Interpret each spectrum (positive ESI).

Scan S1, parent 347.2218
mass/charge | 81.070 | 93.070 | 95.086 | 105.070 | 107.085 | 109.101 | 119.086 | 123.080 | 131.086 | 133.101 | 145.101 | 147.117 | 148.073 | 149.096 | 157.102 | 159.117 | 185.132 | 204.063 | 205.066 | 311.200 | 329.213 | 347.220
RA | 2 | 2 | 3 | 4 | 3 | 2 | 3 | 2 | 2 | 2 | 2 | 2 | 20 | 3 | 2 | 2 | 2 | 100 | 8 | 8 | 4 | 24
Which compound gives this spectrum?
Ion C21H31O4+, likely [M+H]+ of C21H30O4; structure open. RT 3.1 min.

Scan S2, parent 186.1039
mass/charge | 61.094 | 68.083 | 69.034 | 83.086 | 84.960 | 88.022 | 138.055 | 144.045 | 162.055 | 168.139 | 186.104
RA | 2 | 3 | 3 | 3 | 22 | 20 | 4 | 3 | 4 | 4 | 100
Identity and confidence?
By mass alone: 83.086 C6H11+. RT 3.1 min.

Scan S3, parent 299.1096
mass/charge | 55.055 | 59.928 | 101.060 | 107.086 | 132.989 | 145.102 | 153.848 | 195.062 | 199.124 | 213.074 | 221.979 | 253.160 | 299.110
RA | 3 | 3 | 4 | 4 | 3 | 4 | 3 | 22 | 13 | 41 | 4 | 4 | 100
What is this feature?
Tentatively 3R-[3R-(3R-Hydroxybutyryloxy)-butyryloxy)buteric acid, CC(O)CC(=O)OC(C)CC(=O)OC(C)CC(=O)O (C12H20O7, [M+Na]+). Estimated probability 0.65. RT 3.1 min.
Possible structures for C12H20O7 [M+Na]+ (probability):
  3R-[3R-(3R-Hydroxybutyryloxy)-butyryloxy)buteric acid, CC(O)CC(=O)OC(C)CC(=O)OC(C)CC(=O)O 0.65
  other 0.35
Annotated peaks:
  55.055 C4H7+
  101.060 C5H9O2+
  107.086 C8H11+
  145.102 C11H13+
  195.062 C8H12NaO4+
  213.074 C8H14NaO5+ (loss of C4H6O2)
  299.110 C12H20NaO7+ precursor

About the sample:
Species: Rattus norvegicus
Mass spectrometer: Q Exactive
Preparation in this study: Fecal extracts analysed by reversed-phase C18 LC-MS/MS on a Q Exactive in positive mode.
Treatment: prebiotic diet
Setting: normal light-dark cycle
Material: feces
Data set: ONR Primary - Rat - fecal
Keywords: ONR, Stool, metabolomics, sleep, GNPS
